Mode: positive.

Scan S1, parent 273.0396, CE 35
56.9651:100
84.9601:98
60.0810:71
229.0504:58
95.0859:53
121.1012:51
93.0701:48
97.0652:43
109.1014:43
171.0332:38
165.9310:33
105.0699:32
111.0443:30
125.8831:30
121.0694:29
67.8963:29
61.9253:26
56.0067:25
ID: Losses from the precursor: CO2 to 229.0504. Low-mass fragments fit 60.0810 C3H10N+. Retention 13.7 min.

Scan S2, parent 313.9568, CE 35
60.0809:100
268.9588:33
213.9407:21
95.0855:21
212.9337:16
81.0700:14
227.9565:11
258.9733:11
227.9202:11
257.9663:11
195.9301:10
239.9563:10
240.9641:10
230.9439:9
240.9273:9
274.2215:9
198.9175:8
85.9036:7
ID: Likely inorganic or metal-containing ion. Estimated probability 0.80. Retention 13.7 min.

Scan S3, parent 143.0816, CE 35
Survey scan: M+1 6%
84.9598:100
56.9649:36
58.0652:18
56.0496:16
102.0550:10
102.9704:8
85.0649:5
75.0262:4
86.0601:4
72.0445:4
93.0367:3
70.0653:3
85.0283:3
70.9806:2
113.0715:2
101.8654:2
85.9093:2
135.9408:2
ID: The ion is C6H11N2O2+. Much of the strong signal is not assigned to this ion. Retention 13.7 min.

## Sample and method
Acquired on: Thermo Orbitrap ID-X tribrid
This injection: run type: pooled QC; chromatography: Reversed phase; Thermo Accucore C18 (100 2.1mm, 2.6um); material: Blood (plasma)
Data set: Metabolomics of COVID patients
